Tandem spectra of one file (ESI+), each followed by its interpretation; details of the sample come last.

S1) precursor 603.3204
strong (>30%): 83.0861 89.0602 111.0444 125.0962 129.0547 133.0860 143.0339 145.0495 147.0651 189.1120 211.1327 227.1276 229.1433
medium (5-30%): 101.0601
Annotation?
Small ions: 111.0444 C6H7O2+, 101.0601 C5H9O2+, 89.0602 C4H9O2+, 83.0861 C6H11+. Commonly read as 89.0602 (polyethylene glycol unit), though other structures fit. Ranked ion formulas (unconfirmed): C30H51O10S+ (score 0.40, explains 100%). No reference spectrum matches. RT 5.0 min.

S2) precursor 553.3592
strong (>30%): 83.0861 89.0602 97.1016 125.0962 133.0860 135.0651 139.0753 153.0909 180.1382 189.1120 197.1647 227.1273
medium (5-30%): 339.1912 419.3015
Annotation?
Small ions: 97.1016 C7H13+, 89.0602 C4H9O2+, 83.0861 C6H11+. Commonly read as 89.0602 (polyethylene glycol unit), though other structures fit. Ranked ion formulas (unconfirmed): C28H49N4O7+ (score 0.15, explains 100%). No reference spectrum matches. RT 4.8 min.

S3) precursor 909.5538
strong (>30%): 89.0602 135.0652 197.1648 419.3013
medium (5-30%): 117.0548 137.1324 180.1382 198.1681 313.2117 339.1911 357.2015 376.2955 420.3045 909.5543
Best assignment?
Small ions: 137.1324 C10H17+, 117.0548 C5H9O3+, 89.0602 C4H9O2+. Commonly read as 89.0602 (polyethylene glycol unit), though other structures fit. Formula: undetermined. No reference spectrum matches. RT 4.9 min.

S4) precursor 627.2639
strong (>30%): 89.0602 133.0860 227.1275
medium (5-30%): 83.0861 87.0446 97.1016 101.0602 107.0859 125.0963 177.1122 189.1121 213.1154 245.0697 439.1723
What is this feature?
Small ions: 125.0963 C8H13O+, 107.0859 C8H11+, 101.0602 C5H9O2+, 97.1016 C7H13+, 89.0602 C4H9O2+, 87.0446 C4H7O2+, 83.0861 C6H11+. Commonly read as 89.0602 (polyethylene glycol unit), though other structures fit. Formula: undetermined. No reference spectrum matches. RT 4.8 min.

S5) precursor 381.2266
strong (>30%): 95.0861 [C7H11+] 109.1016 [C8H13+] 261.1848 [C17H25O2+] 381.2250 [C21H33O6+ (precursor)]
medium (5-30%): 81.0705 [C6H9+] 93.0703 [C7H9+] 99.0444 [C5H7O2+] 107.0859 [C8H11+] 119.0857 [C9H11+] 125.0963 [C8H13O+] 133.1013 145.1015 [C11H13+] 149.0960 [C10H13O+] 163.1117 [C11H15O+]
Identity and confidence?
Ion formula probably C21H33O6+. RT 4.6 min.

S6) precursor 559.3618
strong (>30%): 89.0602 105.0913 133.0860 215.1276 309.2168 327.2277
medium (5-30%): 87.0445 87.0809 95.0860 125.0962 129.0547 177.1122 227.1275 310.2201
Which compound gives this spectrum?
Small ions: 105.0913 C5H13O2+, 95.0860 C7H11+, 89.0602 C4H9O2+, 87.0809 C5H11O+, 87.0445 C4H7O2+. Commonly read as 89.0602 (polyethylene glycol unit), though other structures fit. Formula: undetermined. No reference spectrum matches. RT 4.7 min.

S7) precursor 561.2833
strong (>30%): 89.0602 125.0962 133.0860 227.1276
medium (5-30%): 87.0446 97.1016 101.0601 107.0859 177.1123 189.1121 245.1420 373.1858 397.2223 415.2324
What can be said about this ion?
Small ions: 107.0859 C8H11+, 101.0601 C5H9O2+, 97.1016 C7H13+, 89.0602 C4H9O2+, 87.0446 C4H7O2+. Commonly read as 89.0602 (polyethylene glycol unit), though other structures fit. Formula: undetermined. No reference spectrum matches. RT 4.5 min.

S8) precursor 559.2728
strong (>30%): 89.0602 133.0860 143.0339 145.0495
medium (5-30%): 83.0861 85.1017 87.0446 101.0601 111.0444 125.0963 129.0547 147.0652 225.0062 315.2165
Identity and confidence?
Small ions: 125.0963 C8H13O+, 111.0444 C6H7O2+, 101.0601 C5H9O2+, 89.0602 C4H9O2+, 87.0446 C4H7O2+, 85.1017 C6H13+, 83.0861 C6H11+. Commonly read as 89.0602 (polyethylene glycol unit), though other structures fit. Ranked ion formulas (unconfirmed): C27H43O12+ (score 0.35, explains 95%). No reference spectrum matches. RT 5.0 min.

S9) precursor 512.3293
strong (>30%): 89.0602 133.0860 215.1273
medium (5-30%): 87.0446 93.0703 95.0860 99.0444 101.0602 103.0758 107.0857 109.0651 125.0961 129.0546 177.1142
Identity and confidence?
Small ions: 109.0651 C7H9O+, 107.0857 C8H11+, 103.0758 C5H11O2+, 101.0602 C5H9O2+, 99.0444 C5H7O2+, 95.0860 C7H11+, 93.0703 C7H9+, 89.0602 C4H9O2+, 87.0446 C4H7O2+. Commonly read as 89.0602 (polyethylene glycol unit), though other structures fit. Formula: undetermined. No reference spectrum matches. RT 4.3 min.

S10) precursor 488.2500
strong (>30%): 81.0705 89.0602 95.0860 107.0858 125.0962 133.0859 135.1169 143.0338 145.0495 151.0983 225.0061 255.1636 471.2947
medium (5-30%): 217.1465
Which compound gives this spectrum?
Small ions: 135.1169 C10H15+, 107.0858 C8H11+, 95.0860 C7H11+, 89.0602 C4H9O2+, 81.0705 C6H9+. Commonly read as 89.0602 (polyethylene glycol unit), though other structures fit. Formula: undetermined. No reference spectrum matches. RT 4.9 min.

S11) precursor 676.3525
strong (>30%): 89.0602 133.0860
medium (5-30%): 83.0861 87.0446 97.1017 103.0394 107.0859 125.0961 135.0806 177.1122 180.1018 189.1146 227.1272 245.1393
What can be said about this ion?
Ranked ion formulas (unconfirmed): C32H54NO14+ (score 0.74, explains 97%). The first would be C32H50O14 as [M+NH4]+. Under C32H54NO14+: fragments: 245.1393 C12H21O5+, 227.1272 C12H19O4+, 180.1018 C10H14NO2+, 177.1122 C8H17O4+, 135.0806 C9H11O+, 125.0961 C8H13O+, 107.0859 C8H11+, 103.0394 C4H7O3+, 97.1017 C7H13+, 89.0602 C4H9O2+, 87.0446 C4H7O2+, 83.0861 C6H11+. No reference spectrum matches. RT 4.3 min.

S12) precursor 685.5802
strong (>30%): 89.0602 133.0860 240.2320 [C15H30NO+]
medium (5-30%): 87.0446 [C4H7O2+] 101.0601 [C5H9O2+] 125.0961 [C8H13O+] 135.0805 [C9H11O+] 177.1122 227.1273 [C12H19O4+] 241.2353 343.2948 [C19H39N2O3+]
weak (<5%): 103.0756 161.0982 189.1143
What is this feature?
Ion formula probably C38H77N4O6+. A better scan would help confirm this. RT 4.3 min.
Structure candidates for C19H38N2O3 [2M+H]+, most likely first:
- 30% Lauramidopropyl betaine, CCCCCCCCCCCC(=O)NCCC[N+](C)(C)CC(=O)[O-]
- 70% something else

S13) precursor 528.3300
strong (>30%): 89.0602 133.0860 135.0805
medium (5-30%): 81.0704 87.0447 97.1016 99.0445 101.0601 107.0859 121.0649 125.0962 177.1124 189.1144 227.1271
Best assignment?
Small ions: 125.0962 C8H13O+, 107.0859 C8H11+, 101.0601 C5H9O2+, 99.0445 C5H7O2+, 97.1016 C7H13+, 89.0602 C4H9O2+, 87.0447 C4H7O2+, 81.0704 C6H9+. Commonly read as 89.0602 (polyethylene glycol unit), though other structures fit. Ranked ion formulas (unconfirmed): C24H51NO9P+ (score 0.15, explains 100%). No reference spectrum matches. RT 4.4 min.

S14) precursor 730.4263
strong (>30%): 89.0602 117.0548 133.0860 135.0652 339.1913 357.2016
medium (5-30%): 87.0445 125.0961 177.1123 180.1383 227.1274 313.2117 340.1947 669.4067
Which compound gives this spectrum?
Small ions: 117.0548 C5H9O3+, 89.0602 C4H9O2+, 87.0445 C4H7O2+. Commonly read as 89.0602 (polyethylene glycol unit), though other structures fit. Ranked ion formulas (unconfirmed): C39H60N3O10+ (score 0.28, explains 96%). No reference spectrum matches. RT 4.6 min.

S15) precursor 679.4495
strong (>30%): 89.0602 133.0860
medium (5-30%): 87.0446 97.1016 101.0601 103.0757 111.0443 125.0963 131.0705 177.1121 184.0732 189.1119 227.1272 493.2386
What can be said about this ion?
Small ions: 131.0705 C6H11O3+, 125.0963 C8H13O+, 111.0443 C6H7O2+, 103.0757 C5H11O2+, 101.0601 C5H9O2+, 97.1016 C7H13+, 89.0602 C4H9O2+, 87.0446 C4H7O2+. Commonly read as 89.0602 (polyethylene glycol unit), though other structures fit. Formula: undetermined. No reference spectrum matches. RT 4.8 min.

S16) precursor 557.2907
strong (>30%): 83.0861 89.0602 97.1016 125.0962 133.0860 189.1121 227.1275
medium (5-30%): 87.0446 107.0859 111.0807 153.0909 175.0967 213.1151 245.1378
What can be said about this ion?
Small ions: 125.0962 C8H13O+, 111.0807 C7H11O+, 107.0859 C8H11+, 97.1016 C7H13+, 89.0602 C4H9O2+, 87.0446 C4H7O2+, 83.0861 C6H11+. Commonly read as 89.0602 (polyethylene glycol unit), though other structures fit. Formula: undetermined. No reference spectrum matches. RT 4.6 min.

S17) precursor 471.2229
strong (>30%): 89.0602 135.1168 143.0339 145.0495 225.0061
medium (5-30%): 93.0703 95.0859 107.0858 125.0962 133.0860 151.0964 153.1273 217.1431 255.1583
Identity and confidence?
Small ions: 135.1168 C10H15+, 107.0858 C8H11+, 95.0859 C7H11+, 93.0703 C7H9+, 89.0602 C4H9O2+. Commonly read as 89.0602 (polyethylene glycol unit), though other structures fit. Formula: undetermined. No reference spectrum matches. RT 4.9 min.

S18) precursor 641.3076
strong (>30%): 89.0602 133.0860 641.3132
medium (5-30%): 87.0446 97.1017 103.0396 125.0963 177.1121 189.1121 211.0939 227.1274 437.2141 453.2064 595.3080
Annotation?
Small ions: 125.0963 C8H13O+, 103.0396 C4H7O3+, 97.1017 C7H13+, 89.0602 C4H9O2+, 87.0446 C4H7O2+. Commonly read as 89.0602 (polyethylene glycol unit), though other structures fit. Ranked ion formulas (unconfirmed): C37H46NaO8+ (score 0.21, explains 96%). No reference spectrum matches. RT 4.5 min.

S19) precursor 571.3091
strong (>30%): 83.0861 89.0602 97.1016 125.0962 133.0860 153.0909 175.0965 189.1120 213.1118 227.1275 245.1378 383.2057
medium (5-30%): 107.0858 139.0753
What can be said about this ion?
Ranked ion formulas (unconfirmed): C29H47O11+ (score 0.58, explains 100%); C27H48NaO11+ (score 0.15, explains 100%). The first would be C29H46O11 as [M+H]+. Under C29H47O11+: assigned ions: 383.2057 C20H31O7+, 245.1378 C12H21O5+, 227.1275 C12H19O4+, 213.1118 C11H17O4+, 189.1120 C9H17O4+, 175.0965 C8H15O4+, 153.0909 C9H13O2+, 139.0753 C8H11O2+, 125.0962 C8H13O+, 107.0858 C8H11+, 97.1016 C7H13+, 89.0602 C4H9O2+, 83.0861 C6H11+. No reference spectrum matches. RT 4.8 min.

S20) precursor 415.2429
strong (>30%): 81.0705 [C6H9+] 83.0861 [C6H11+] 97.1016 [C7H13+] 98.9846 [H4O4P+] 125.0963 [C8H13O+] 143.0104 [C2H8O5P+] 189.1121 [C9H17O4+] 199.0731 [C6H16O5P+] 227.1273 [C12H19O4+] 243.0992 [C8H20O6P+] 297.1455 [C12H26O6P+] 335.2216 415.2372
medium (5-30%): 101.0965 [C6H13O+]
Best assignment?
[M+H]+ of C18H39O8P; probably bis(2-butoxyethyl) 2-(3-hydroxybutoxy)ethyl phosphate, CCCCOCCOP(=O)(OCCOCCCC)OCCOCCC(C)O or a near isomer. RT 4.5 min.
Structure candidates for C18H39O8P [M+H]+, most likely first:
- 18% bis(2-butoxyethyl) 2-(3-hydroxybutoxy)ethyl phosphate, CCCCOCCOP(=O)(OCCOCCCC)OCCOCCC(C)O
- 11% bis(2-butoxyethyl) 2-(4-hydroxybutoxy)ethyl phosphate, CCCCOCCOP(=O)(OCCOCCCC)OCCOCCCCO
- 71% something else

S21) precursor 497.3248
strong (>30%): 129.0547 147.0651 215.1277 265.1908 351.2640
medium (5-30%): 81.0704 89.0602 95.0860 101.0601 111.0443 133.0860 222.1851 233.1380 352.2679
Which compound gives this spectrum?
Small ions: 111.0443 C6H7O2+, 101.0601 C5H9O2+, 95.0860 C7H11+, 89.0602 C4H9O2+, 81.0704 C6H9+. Commonly read as 89.0602 (polyethylene glycol unit), though other structures fit. Formula: undetermined. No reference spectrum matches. RT 4.5 min.

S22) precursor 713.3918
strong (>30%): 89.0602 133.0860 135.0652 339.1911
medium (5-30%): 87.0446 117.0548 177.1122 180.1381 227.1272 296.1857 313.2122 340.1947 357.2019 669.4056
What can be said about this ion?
Small ions: 117.0548 C5H9O3+, 89.0602 C4H9O2+, 87.0446 C4H7O2+. Commonly read as 89.0602 (polyethylene glycol unit), though other structures fit. Formula: undetermined. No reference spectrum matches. RT 4.7 min.

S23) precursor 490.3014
strong (>30%): 81.0705 [C6H9+] 89.0602 [C4H9O2+] 107.0858 [C8H11+] 115.0756 [C6H11O2+] 125.0962 [C8H13O+] 129.0547 [C6H9O3+] 147.1168 [C11H15+] 189.1120 [C9H17O4+] 227.1276 [C12H19O4+] 229.1433 [C12H21O4+] 245.1382 [C12H21O5+] 267.1587 [C15H23O4+] 285.1689 [C15H25O5+] 455.2628 [C24H39O8+ (loss of H2O + NH3)]
Best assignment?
Ion formula probably C24H44NO9+. RT 4.6 min.

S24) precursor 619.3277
strong (>30%): 89.0602 [C4H9O2+] 97.1016 [C7H13+] 125.0962 [C8H13O+] 133.0861 189.1121 [C9H17O4+] 227.1276 [C12H19O4+]
medium (5-30%): 83.0861 [C6H11+] 87.0446 [C4H7O2+] 95.0860 [C7H11+] 171.1017 [C9H15O3+] 397.2220 [C21H33O7+] 413.2164 [C21H33O8+] 415.2327 [C21H35O8+] 431.2276 [C21H35O9+]
Identity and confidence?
Likely formula C30H50O13 ([M+H]+, ion C30H51O13+). RT 4.6 min.

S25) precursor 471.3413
strong (>30%): 81.0704 [C6H9+] 87.0810 [C5H11O+] 89.0603 95.0860 [C7H11+] 105.0913 [C5H13O2+] 107.0859 [C8H11+] 109.1015 [C8H13+] 125.0962 [C8H13O+] 133.0860 163.1116 [C11H15O+] 227.1274 [C12H19O4+]
medium (5-30%): 93.0704 [C7H9+] 121.1012 [C9H13+] 367.2606 [C23H36NaO2+]
Annotation?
Ion formula probably C28H48NaO4+. Another ion of the same compound would help confirm this. RT 4.8 min.

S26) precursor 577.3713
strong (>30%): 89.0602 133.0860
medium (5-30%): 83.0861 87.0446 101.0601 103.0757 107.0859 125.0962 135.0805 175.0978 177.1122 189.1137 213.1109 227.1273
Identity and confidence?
Small ions: 107.0859 C8H11+, 103.0757 C5H11O2+, 101.0601 C5H9O2+, 89.0602 C4H9O2+, 87.0446 C4H7O2+, 83.0861 C6H11+. Commonly read as 89.0602 (polyethylene glycol unit), though other structures fit. Formula: undetermined. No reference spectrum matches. RT 4.4 min.

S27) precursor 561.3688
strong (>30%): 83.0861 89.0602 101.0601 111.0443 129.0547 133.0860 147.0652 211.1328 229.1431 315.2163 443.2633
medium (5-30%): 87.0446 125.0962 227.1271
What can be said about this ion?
Small ions: 125.0962 C8H13O+, 111.0443 C6H7O2+, 101.0601 C5H9O2+, 89.0602 C4H9O2+, 87.0446 C4H7O2+, 83.0861 C6H11+. Commonly read as 89.0602 (polyethylene glycol unit), though other structures fit. Formula: undetermined. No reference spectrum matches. RT 5.0 min.

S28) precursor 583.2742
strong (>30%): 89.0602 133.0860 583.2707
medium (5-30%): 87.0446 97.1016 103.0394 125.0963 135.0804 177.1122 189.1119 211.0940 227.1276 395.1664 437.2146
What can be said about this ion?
Small ions: 125.0963 C8H13O+, 103.0394 C4H7O3+, 97.1016 C7H13+, 89.0602 C4H9O2+, 87.0446 C4H7O2+. Commonly read as 89.0602 (polyethylene glycol unit), though other structures fit. Formula: undetermined. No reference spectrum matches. RT 4.5 min.

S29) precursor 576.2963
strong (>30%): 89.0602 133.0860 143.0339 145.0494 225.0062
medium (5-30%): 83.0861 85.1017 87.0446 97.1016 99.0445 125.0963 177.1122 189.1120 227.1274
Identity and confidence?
Small ions: 125.0963 C8H13O+, 99.0445 C5H7O2+, 97.1016 C7H13+, 89.0602 C4H9O2+, 87.0446 C4H7O2+, 85.1017 C6H13+, 83.0861 C6H11+. Commonly read as 89.0602 (polyethylene glycol unit), though other structures fit. Ranked ion formulas (unconfirmed): C34H42NO7+ (score 0.45, explains 96%). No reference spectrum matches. RT 5.0 min.

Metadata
Source given for the study: environmental samples
Instrument: Q Exactive
Preparation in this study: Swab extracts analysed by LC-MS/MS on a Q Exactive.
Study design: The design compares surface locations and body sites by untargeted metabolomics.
Material: car surface swab
Area: driver
Title: MS Human habitat Group 3
Repository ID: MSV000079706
